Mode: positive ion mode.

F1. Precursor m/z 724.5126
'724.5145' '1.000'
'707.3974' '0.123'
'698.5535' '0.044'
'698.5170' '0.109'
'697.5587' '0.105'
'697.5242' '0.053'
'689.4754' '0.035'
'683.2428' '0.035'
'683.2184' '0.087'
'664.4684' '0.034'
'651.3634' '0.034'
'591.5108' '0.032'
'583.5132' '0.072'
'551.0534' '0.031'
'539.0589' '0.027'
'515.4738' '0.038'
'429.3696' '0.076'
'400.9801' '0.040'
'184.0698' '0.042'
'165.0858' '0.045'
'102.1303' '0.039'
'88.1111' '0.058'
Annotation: Losses from the precursor: H2O + NH3 to 689.4754. Low-mass fragments fit 88.1111 C5H14N+. No confident formula. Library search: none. Retention time: 5.1 min.

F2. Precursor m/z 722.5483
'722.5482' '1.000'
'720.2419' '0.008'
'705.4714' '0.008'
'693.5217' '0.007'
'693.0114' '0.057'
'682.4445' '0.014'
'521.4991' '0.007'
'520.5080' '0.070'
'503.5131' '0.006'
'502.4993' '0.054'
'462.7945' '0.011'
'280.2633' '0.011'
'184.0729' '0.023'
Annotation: Ion formula probably C40H78NNaO6P+. This ion alone may not settle the call. Retention time: 5.9 min.
Peak assignments: 722.5482 C40H78NNaO6P+ (precursor); 693.5217 C39H75NaO6P+; 503.5131 C33H68NaO+; 502.4993 C34H64NO+; 280.2633 C18H34NO+

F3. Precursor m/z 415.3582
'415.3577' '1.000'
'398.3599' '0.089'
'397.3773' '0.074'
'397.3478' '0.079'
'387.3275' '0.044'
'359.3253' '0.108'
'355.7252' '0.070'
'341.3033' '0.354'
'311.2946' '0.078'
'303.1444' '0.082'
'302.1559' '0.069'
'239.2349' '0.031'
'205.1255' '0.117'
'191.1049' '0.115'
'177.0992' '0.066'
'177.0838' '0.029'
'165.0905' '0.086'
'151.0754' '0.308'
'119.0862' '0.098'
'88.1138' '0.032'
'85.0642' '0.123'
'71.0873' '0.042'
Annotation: Ion formula probably C28H47O2+. Retention time: 5.1 min.

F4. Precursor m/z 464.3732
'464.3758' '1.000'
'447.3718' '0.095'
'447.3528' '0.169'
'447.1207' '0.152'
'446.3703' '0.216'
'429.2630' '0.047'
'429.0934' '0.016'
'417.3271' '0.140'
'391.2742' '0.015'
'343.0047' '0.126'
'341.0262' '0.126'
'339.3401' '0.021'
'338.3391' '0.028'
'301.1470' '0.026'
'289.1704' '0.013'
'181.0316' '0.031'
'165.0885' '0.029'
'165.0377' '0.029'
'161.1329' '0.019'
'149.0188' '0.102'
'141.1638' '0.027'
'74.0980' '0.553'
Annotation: Ion formula probably C28H50NO4+. Retention time: 5.3 min.

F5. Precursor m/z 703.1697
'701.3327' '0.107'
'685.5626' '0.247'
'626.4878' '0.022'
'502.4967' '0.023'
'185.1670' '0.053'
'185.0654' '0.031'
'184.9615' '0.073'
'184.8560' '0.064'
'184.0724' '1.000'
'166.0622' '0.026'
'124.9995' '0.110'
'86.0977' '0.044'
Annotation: Ranked ion formulas (unconfirmed): C23H36N4O19P+ 0.09. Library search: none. Retention time: 5.8 min.

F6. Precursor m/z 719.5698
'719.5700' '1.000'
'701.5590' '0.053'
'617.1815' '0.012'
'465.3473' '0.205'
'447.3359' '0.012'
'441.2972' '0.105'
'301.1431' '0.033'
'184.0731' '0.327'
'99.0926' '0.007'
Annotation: Ion C39H80N2O7P+, likely [M+H]+ of C39H79N2O7P; structure open. Retention time: 4.9 min.
Peak assignments: 719.5700 C39H80N2O7P+ (precursor); 701.5590 C39H78N2O6P+; 465.3473 C23H50N2O5P+; 441.2972 C21H46O7P+; 301.1431 C18H21O4+; 184.0731 C5H15NO4P+

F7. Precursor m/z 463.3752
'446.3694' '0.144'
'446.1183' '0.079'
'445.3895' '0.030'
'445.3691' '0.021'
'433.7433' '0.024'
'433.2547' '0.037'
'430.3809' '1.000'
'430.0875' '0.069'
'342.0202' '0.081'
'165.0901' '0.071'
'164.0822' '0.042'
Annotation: Ranked ion formulas (unconfirmed): C29H51O4+ 0.10. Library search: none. Retention time: 6.0 min.

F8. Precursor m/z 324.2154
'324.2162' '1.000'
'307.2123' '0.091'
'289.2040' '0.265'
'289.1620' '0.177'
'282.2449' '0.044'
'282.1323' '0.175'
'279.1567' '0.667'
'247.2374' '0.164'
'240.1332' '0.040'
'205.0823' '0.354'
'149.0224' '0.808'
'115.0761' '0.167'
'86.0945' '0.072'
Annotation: Losses from the precursor: C2H7N to 279.1567. Low-mass fragments fit 115.0761 C6H11O2+. No confident formula. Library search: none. Retention time: 7.9 min.

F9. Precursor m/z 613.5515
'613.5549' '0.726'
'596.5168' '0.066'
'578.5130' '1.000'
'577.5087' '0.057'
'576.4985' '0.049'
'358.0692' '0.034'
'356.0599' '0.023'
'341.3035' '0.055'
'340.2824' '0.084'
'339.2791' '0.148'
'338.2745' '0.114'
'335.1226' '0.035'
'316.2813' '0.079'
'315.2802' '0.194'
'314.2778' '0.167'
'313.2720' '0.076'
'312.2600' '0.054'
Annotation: Ion formula probably C39H74NaO3+. This ion alone may not settle the call. Retention time: 7.6 min.

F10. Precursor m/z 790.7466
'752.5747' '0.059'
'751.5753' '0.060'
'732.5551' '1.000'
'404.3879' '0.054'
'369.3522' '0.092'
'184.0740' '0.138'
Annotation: Ion formula probably C54H96NO2+. Much of the strong signal is not assigned to this ion. Retention time: 6.1 min.

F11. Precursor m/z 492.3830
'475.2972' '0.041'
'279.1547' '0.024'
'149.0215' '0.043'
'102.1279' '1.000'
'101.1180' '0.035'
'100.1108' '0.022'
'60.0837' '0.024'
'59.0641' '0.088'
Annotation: Low-mass fragments fit 102.1279 C6H16N+. Ranked ion formulas (unconfirmed): C33H50NO2+ 0.16. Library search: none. Retention time: 5.1 min.

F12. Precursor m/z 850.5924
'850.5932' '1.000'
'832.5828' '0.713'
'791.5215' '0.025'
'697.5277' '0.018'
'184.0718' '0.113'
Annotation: Probably PC 40:6;O, C48H84NO9P, as [M+H]+. Retention time: 5.2 min.
Peak assignments: 850.5932 C48H85NO9P+ (precursor); 832.5828 C48H83NO8P+; 184.0718 C9H12O4+•

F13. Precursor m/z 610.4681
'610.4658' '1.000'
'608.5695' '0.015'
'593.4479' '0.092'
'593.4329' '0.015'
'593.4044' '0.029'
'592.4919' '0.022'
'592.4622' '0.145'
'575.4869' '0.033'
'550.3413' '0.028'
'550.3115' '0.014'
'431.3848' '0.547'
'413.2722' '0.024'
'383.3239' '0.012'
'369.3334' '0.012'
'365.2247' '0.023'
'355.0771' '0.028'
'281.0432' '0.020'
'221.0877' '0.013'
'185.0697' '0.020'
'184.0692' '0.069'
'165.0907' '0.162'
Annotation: Ion formula probably C35H64NO7+. A better scan would help confirm this. Retention time: 5.1 min.

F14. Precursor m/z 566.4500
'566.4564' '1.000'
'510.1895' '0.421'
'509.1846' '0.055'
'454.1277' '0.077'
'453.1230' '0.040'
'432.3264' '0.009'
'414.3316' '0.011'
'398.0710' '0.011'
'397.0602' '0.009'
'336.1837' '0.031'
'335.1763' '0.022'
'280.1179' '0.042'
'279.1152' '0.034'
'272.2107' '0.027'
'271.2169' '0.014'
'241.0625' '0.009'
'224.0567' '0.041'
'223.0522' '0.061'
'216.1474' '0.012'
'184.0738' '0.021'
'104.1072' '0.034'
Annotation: Ion formula probably C30H65NO6P+. Retention time: 4.7 min.

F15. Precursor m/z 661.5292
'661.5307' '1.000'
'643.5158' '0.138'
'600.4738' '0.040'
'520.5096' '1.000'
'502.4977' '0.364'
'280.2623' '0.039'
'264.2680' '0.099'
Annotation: Probably PE-Cer 34:1;O2, C36H73N2O6P, as [M+H]+. Retention time: 6.0 min.
Peak assignments: 661.5307 C36H74N2O6P+ (precursor); 643.5158 C36H72N2O5P+; 600.4738 C34H67NO5P+; 520.5096 C34H66NO2+; 502.4977 C34H64NO+; 264.2680 C18H34N+

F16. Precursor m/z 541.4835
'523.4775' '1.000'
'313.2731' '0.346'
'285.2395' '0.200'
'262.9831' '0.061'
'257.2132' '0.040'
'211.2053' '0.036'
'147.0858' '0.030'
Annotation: Ion formula probably C33H65O5+. This ion alone may not settle the call. Retention time: 7.4 min.

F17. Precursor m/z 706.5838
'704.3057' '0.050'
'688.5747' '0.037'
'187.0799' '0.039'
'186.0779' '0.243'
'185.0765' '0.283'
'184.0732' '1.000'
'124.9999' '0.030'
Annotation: Ranked ion formulas (unconfirmed): C38H81N3O6P+ 0.28. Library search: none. Retention time: 5.9 min.

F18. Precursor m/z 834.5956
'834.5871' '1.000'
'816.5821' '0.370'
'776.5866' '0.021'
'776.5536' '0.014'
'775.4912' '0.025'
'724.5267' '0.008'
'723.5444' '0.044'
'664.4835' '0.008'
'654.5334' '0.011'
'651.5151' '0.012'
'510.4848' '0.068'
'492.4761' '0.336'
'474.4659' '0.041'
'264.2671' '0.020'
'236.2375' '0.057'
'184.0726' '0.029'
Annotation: A weak lead: Hex2Cer 32:1;O2, C44H83NO13, [M+H]+. Retention time: 5.3 min.
Peak assignments: 834.5871 C44H84NO13+ (precursor); 816.5821 C44H82NO12+; 776.5866 C42H82NO11+; 723.5444 C42H75O9+; 510.4848 C32H64NO3+; 492.4761 C32H62NO2+; 474.4659 C32H60NO+; 264.2671 C18H34N+; 236.2375 C16H30N+

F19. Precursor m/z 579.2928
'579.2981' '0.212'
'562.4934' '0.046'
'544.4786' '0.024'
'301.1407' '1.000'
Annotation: Ion formula probably C32H44NaO8+. A better scan would help confirm this. Retention time: 5.1 min.
Peak assignments: 579.2981 C32H44NaO8+ (precursor); 301.1407 C16H22NaO4+

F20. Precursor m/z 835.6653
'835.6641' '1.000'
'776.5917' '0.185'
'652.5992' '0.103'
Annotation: Lipid SM 42:2;O2 (C47H93N2O6P, [M+Na]+); chains and positions are not fixed. Retention time: 7.8 min.
Peak assignments: 835.6641 C47H93N2NaO6P+ (precursor); 776.5917 C44H84NNaO6P+

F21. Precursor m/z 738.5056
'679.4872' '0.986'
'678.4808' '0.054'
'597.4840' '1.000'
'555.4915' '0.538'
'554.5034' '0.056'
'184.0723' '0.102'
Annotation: Ion formula probably C41H73NO8P+. Retention time: 5.7 min.

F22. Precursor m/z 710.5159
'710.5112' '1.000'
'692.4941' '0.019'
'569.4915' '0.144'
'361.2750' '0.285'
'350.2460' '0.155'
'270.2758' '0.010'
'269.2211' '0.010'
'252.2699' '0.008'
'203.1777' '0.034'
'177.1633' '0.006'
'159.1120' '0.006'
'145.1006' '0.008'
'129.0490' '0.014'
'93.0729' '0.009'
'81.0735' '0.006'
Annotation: Ion formula probably C40H73NO7P+. Retention time: 6.4 min.
Peak assignments: 710.5112 C40H73NO7P+ (precursor); 569.4915 C38H65O3+; 361.2750 C23H37O3+

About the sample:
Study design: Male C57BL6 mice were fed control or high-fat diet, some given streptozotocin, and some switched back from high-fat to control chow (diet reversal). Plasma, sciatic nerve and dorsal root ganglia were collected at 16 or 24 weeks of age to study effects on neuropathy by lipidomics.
Run type: pooled QC
Title: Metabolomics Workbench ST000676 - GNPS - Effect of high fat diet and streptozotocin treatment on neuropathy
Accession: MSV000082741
